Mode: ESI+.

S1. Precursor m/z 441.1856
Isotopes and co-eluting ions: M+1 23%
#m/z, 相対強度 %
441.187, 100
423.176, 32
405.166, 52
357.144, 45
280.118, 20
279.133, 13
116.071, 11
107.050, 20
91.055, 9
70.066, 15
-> C20H29N2O9+; most likely C20H28N2O9 as [M+H]+. No structure assigned. tR 400 s.
Peak assignments: m/z 70.066 C4H8N+; m/z 91.055 C7H7+; m/z 107.050 C7H7O+; m/z 116.071 C5H10NO2+; m/z 279.133 C14H19N2O4+; m/z 280.118 C14H18NO5+; m/z 357.144 C19H21N2O5+ (CH8O4 lost); m/z 405.166 C20H25N2O7+ (2 H2O lost); m/z 423.176 C20H27N2O8+ (H2O lost); m/z 441.187 precursor
Ranked candidates for C20H28N2O9 [M+H]+: O=C(CNC(Cc1ccc(O)cc1)C(=O)N1CCCC1C(=O)O)C(O)C(O)C(O)CO (in silico) 0.09; O=C(O)C1CCCN1C(=O)C(Cc1ccc(O)cc1)NCC1(O)OC(CO)C(O)C1O (in silico) 0.05; none of these 0.86

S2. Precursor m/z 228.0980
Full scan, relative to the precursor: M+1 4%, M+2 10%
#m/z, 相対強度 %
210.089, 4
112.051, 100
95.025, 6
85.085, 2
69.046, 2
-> [M+H]+ of C9H13N3O4, probably Deoxycytidine, N=c1ccn(C2CC(O)C(CO)O2)c(O)n1. Likely class: Pyrimidine nucleosides. tR 434 s.
Peak assignments: m/z 95.025 C4H3N2O+; m/z 112.051 C4H6N3O+ from *n1ccc(=N)nc1O
Ranked candidates for C9H13N3O4 [M+H]+: Deoxycytidine, N=c1ccn(C2CC(O)C(CO)O2)c(O)n1 0.79; none of these 0.21

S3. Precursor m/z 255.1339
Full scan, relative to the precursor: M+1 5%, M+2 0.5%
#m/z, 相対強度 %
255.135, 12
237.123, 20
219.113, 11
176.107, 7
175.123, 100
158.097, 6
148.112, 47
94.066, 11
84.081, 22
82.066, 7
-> [M+H]+ of C12H18N2O4; best candidate, uncertain: pyrraline, NC(CCCCn1c(C=O)ccc1CO)C(=O)O. Likely class: Carboxylic acids and derivatives. tR 438 s.
Peak assignments: m/z 82.066 C5H8N+; m/z 84.081 C5H10N+; m/z 94.066 C6H8N+; m/z 148.112 C10H14N+; m/z 158.097 C11H12N+ (CH7NO4 lost); m/z 175.123 C11H15N2+ (CH4O4 lost); m/z 176.107 C11H14NO+ (CH5NO3 lost); m/z 219.113 C12H15N2O2+ (2 H2O lost); m/z 237.123 C12H17N2O3+ (H2O lost); m/z 255.135 precursor
Ranked candidates for C12H18N2O4 [M+H]+: pyrraline, NC(CCCCn1c(C=O)ccc1CO)C(=O)O 0.70; NC(CCCCc1cc(CO)[nH]c1C=O)C(=O)O 0.04; none of these 0.26

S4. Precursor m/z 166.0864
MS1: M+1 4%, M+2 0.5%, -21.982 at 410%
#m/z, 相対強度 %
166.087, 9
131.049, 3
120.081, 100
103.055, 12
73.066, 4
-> Likely Phenylalanine, NC(Cc1ccccc1)C(=O)O or a close isomer (C9H11NO2, [M+H]+). Likely class: Carboxylic acids and derivatives. tR 443 s.
Peak assignments: m/z 103.055 C8H7+ (CH5NO2 lost); m/z 120.081 C8H10N+ (CH2O2 lost); m/z 166.087 precursor
Ranked candidates for C9H11NO2 [M+H]+: Phenylalanine, NC(Cc1ccccc1)C(=O)O 0.48; none of these 0.52

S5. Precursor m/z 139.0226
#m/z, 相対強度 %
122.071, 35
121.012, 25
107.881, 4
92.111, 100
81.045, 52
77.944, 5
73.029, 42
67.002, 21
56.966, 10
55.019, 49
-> Unassigned. The spectrum may be mixed. tR 443 s.

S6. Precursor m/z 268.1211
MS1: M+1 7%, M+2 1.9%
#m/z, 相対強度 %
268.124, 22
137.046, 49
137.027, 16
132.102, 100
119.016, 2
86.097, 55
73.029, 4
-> By mass alone: 137.046 C5H5N4O+, 132.102 C6H14NO2+, 86.097 C5H12N+. Commonly read as 86.097 (leucine or isoleucine immonium), though other structures fit. tR 451 s.

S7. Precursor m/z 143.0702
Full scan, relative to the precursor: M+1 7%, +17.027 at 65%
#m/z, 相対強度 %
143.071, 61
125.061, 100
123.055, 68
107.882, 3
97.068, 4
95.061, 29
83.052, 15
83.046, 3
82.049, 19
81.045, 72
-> Ion formula probably C7H11O3+. Possibly formed in the source. Some main peaks are unassigned, so the spectrum may be mixed. tR 463 s.

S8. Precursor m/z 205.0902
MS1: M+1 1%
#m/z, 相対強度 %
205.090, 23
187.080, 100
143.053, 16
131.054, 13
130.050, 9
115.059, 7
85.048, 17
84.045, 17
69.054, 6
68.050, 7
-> Ion formula C8H14NO5+; adduct and structure open. What was isolated is the M+1 isotope of that ion. tR 467 s.

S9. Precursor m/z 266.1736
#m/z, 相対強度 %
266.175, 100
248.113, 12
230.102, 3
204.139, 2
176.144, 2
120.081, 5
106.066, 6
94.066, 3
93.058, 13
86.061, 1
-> By mass alone: 120.081 C8H10N+, 106.066 C7H8N+, 94.066 C6H8N+, 86.061 C4H8NO+. Commonly read as 120.081 (phenylalanine immonium), though other structures fit. The spectrum may be mixed. tR 476 s.

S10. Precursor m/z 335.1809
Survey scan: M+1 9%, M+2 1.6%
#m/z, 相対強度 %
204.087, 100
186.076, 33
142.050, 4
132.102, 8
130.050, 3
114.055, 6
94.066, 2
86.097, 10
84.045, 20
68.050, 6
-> Ranked ion formulas (unconfirmed): C14H27N2O7+, score 0.82. The first would be C14H26N2O7 as [M+H]+. If C14H27N2O7+: fragments: 204.087 C8H14NO5+, 186.076 C8H12NO4+, 132.102 C6H14NO2+, 114.055 C5H8NO2+, 86.097 C5H12N+, 84.045 C4H6NO+, 68.050 C4H6N+. tR 476 s.

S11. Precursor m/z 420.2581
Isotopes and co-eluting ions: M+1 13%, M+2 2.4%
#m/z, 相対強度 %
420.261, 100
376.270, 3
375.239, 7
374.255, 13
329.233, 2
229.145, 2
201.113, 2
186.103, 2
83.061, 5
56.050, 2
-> By mass alone: 83.061 C4H7N2+. tR 485 s.

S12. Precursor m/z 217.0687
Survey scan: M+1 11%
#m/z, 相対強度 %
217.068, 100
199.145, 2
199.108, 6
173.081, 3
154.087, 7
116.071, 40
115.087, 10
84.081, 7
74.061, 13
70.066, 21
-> By mass alone: 74.061 C3H8NO+, 70.066 C4H8N+. Commonly read as 70.066 (proline immonium), though other structures fit. tR 485 s.

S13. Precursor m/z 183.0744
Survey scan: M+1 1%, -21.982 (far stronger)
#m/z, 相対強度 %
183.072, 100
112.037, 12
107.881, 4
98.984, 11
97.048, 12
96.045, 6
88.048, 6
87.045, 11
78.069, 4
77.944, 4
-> By mass alone: 87.045 C4H7O2+. tR 487 s.

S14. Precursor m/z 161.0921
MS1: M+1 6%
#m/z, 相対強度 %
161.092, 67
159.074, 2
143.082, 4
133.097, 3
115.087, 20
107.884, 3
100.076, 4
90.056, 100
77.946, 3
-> Likely alanyl-L-alanine, CC(N)C(=O)NC(C)C(=O)O or a close isomer (C6H12N2O3, [M+H]+). Likely class: Carboxylic acids and derivatives. tR 488 s.
Peak assignments: m/z 90.056 C3H8NO2+ (C3H5NO lost); m/z 100.076 C5H10NO+ (CH3NO2 lost); m/z 115.087 C5H11N2O+ (CH2O2 lost); m/z 161.092 precursor
Ranked candidates for C6H12N2O3 [M+H]+: alanyl-L-alanine, CC(N)C(=O)NC(C)C(=O)O 0.74; none of these 0.26

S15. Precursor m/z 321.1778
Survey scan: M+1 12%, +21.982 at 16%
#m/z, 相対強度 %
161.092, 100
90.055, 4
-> Tentatively alanyl-L-alanine, CC(N)C(=O)NC(C)C(=O)O or a related isomer (C6H12N2O3, [2M+H]+). This ion alone may not settle the call. tR 496 s.
Peak assignments: m/z 90.055 C3H8NO2+; m/z 161.092 C6H13N2O3+

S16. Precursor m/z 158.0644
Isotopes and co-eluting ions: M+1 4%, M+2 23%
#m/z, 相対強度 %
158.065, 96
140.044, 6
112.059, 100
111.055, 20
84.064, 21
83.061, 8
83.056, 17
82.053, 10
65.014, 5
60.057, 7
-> Ion formula C6H9N2O3+; adduct and structure open. What was isolated is the M+1 isotope of that ion. tR 502 s.

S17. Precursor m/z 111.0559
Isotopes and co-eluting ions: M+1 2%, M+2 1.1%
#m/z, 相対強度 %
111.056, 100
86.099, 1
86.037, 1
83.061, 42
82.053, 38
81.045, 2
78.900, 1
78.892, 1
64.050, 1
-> [M+H]+ of C5H6N2O, probably Imidazole-4-acetaldehyde, O=CCc1c[nH]cn1. tR 504 s.
Peak assignments: m/z 81.045 C4H5N2+ (CH2O lost); m/z 83.061 C4H7N2+ (CO lost); m/z 111.056 precursor
Ranked candidates for C5H6N2O [M+H]+: Imidazole-4-acetaldehyde, O=CCc1c[nH]cn1 0.82; none of these 0.18

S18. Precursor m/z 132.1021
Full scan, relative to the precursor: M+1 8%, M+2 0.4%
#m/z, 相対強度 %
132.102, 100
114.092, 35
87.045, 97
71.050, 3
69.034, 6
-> Tentatively 4-(dimethylamino)butanoic acid, CN(C)CCCC(=O)O or a related isomer (C6H13NO2, [M+H]+). tR 517 s.
Peak assignments: m/z 69.034 C4H5O+ (C2H9NO lost); m/z 87.045 C4H7O2+ (C2H7N lost); m/z 114.092 C6H12NO+ (H2O lost); m/z 132.102 precursor
Ranked candidates for C6H13NO2 [M+H]+: 4-(dimethylamino)butanoic acid, CN(C)CCCC(=O)O 0.50; none of these 0.50

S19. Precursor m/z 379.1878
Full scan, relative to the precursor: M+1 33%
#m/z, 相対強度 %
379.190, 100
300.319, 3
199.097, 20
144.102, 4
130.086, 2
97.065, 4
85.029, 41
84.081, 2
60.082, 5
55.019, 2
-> By mass alone: 144.102 C7H14NO2+, 130.086 C6H12NO2+, 97.065 C6H9O+, 85.029 C4H5O2+, 84.081 C5H10N+. Commonly read as 85.029 (the acylcarnitine marker), though other structures fit. Ranked ion formulas (unconfirmed): C19H27N2O6+, score 0.11. tR 519 s.

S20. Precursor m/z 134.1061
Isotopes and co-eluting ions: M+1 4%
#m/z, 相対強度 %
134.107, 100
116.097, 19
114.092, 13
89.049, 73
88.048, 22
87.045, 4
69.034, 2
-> Losses from the precursor: C2H7N to 89.049. tR 521 s.

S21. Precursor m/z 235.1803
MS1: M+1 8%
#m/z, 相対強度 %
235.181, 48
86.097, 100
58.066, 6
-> C14H23N2O+; most likely C14H22N2O as [M+H]+. No structure assigned. tR 523 s.
Peak assignments: m/z 58.066 C3H8N+; m/z 86.097 C5H12N+; m/z 235.181 precursor

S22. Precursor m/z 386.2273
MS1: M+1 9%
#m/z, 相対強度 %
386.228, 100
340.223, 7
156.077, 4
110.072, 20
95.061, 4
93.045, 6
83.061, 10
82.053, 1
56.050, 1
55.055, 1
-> Ion formula probably C18H32N3O6+. tR 527 s.
Peak assignments: m/z 55.055 C4H7+; m/z 56.050 C3H6N+; m/z 83.061 C4H7N2+; m/z 93.045 C5H5N2+; m/z 95.061 C5H7N2+; m/z 110.072 C5H8N3+; m/z 156.077 C6H10N3O2+; m/z 340.223 C17H30N3O4+ (CH2O2 lost); m/z 386.228 precursor

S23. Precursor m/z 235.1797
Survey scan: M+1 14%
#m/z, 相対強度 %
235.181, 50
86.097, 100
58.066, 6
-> C14H23N2O+; most likely C14H22N2O as [M+H]+. No structure assigned. tR 527 s.
Peak assignments: m/z 58.066 C3H8N+; m/z 86.097 C5H12N+; m/z 235.181 precursor

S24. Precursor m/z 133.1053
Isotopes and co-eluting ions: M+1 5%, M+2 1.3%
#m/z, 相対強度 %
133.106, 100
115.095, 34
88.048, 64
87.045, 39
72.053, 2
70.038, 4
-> Losses from the precursor: H2O to 115.095, C2H7N to 88.048. tR 528 s.

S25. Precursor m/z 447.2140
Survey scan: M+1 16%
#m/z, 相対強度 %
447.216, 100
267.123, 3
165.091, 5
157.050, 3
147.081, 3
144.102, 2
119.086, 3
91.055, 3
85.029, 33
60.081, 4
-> By mass alone: 144.102 C7H14NO2+, 119.086 C9H11+, 91.055 C7H7+, 85.029 C4H5O2+, 60.081 C3H10N+. Commonly read as 85.029 (the acylcarnitine marker), though other structures fit. tR 530 s.

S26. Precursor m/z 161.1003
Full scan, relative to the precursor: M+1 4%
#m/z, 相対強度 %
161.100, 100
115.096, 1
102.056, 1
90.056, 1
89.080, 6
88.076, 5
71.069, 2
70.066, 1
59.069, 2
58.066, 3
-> Ion formula C7H14NO3+; adduct and structure open. What was isolated is the M+1 isotope of that ion. tR 537 s.

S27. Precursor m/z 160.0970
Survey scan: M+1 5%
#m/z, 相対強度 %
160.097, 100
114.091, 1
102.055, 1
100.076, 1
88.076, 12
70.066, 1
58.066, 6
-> [M+H]+ of C7H13NO3; best candidate, uncertain: Betonicine, C[N+]1(C)CC(O)CC1C(=O)[O-]. tR 541 s.
Peak assignments: m/z 58.066 C3H8N+; m/z 70.066 C4H8N+ (C3H6O3 lost); m/z 88.076 C4H10NO+ (C3H4O2 lost); m/z 100.076 C5H10NO+ (C2H4O2 lost); m/z 102.055 C4H8NO2+ (C3H6O lost); m/z 114.091 C6H12NO+ (CH2O2 lost); m/z 160.097 precursor
Ranked candidates for C7H13NO3 [M+H]+: Betonicine, C[N+]1(C)CC(O)CC1C(=O)[O-] 0.69; none of these 0.31

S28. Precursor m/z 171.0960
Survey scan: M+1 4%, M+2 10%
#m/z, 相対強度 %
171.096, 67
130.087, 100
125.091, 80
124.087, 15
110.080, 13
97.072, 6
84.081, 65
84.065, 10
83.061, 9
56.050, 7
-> [M+H]+ of C7H11N3O2, probably 1-Methyl-L-histidine, Cn1cnc(CC(N)C(=O)O)c1. What was isolated is the M+1 isotope of that ion. tR 542 s.

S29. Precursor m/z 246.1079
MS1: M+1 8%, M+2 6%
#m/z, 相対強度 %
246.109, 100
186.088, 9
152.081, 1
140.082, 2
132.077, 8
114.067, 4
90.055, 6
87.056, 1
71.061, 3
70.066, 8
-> Ion formula probably C9H16N3O5+. tR 551 s.
Peak assignments: m/z 70.066 C4H8N+; m/z 71.061 C3H7N2+; m/z 87.056 C3H7N2O+; m/z 90.055 C3H8NO2+; m/z 114.067 C4H8N3O+; m/z 132.077 C4H10N3O2+; m/z 140.082 C6H10N3O+; m/z 152.081 C7H10N3O+ (C2H6O4 lost); m/z 186.088 C7H12N3O3+ (C2H4O2 lost); m/z 246.109 precursor
Ranked candidates for C9H15N3O5 [M+H]+: CN(CC(=O)O)C(=N)NCCCC(=O)C(=O)O (in silico) 0.18; none of these 0.82

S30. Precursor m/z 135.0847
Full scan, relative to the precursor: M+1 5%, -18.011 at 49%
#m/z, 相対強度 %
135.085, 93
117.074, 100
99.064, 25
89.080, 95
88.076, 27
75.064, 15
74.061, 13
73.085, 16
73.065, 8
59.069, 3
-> Losses from the precursor: H2O to 117.074, 2 H2O to 99.064, CH2O2 to 89.080, C2H4O2 to 75.064. By mass alone: 73.065 C4H9O+. tR 553 s.

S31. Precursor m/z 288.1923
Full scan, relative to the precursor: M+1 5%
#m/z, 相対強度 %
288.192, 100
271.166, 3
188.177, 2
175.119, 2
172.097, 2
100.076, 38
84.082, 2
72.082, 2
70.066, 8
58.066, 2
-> [M+H]+ of C13H25N3O4; best candidate, uncertain: N1-acetyl,N8-succinylspermidine, CC(=O)NCCCNCCCCNC(=O)CCC(=O)O. tR 575 s.
Peak assignments: m/z 58.066 C3H8N+; m/z 70.066 C4H8N+; m/z 72.082 C4H10N+; m/z 84.082 C5H10N+; m/z 100.076 C5H10NO+; m/z 172.097 C8H14NO3+; m/z 188.177 C9H22N3O+; m/z 271.166 C13H23N2O4+ (NH3 lost); m/z 288.192 precursor
Ranked candidates for C13H25N3O4 [M+H]+: N1-acetyl,N8-succinylspermidine, CC(=O)NCCCNCCCCNC(=O)CCC(=O)O 0.63; none of these 0.37

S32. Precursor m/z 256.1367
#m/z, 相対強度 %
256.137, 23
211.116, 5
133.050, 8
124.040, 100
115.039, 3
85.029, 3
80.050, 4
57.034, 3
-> Ranked ion formulas (unconfirmed): C13H22NO2S+, score 0.87. If C13H22NO2S+: assigned ions: 211.116 C12H19OS+, 124.040 C6H6NO2+. The spectrum may be mixed. tR 577 s.

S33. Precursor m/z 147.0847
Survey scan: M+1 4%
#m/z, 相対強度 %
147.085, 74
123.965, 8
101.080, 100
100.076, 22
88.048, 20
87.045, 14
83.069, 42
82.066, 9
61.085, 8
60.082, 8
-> Ion formula C6H12NO3+; adduct and structure open. What was isolated is the M+1 isotope of that ion. tR 582 s.

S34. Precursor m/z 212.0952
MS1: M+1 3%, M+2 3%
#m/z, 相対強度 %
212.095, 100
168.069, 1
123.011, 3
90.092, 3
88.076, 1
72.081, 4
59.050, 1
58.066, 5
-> Ion formula C7H18NO4S+; adduct and structure open. tR 601 s.
Peak assignments: m/z 58.066 C3H8N+; m/z 59.050 C3H7O+; m/z 72.081 C4H10N+; m/z 88.076 C4H10NO+; m/z 90.092 C4H12NO+; m/z 123.011 C3H7O3S+ (C4H11NO lost); m/z 168.069 C5H14NO3S+ (C2H4O lost); m/z 212.095 precursor
Ranked candidates for C7H17NO4S [M+H]+: C[N+](C)(CCO)CCCS(=O)(=O)[O-] 0.30; none of these 0.70

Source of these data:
Organism or sample type: Homo sapiens
Acquired on: Thermo Q Exactive HF hybrid Orbitrap
Material: feces
Time: infancy
Clinical group: not peanut allergic (tolerant)
Run details: allergic infant: Tolerant infant; chromatography: HILIC; SeQuant ZIC-pHILIC (150 x 2.1 mm,5um)
Data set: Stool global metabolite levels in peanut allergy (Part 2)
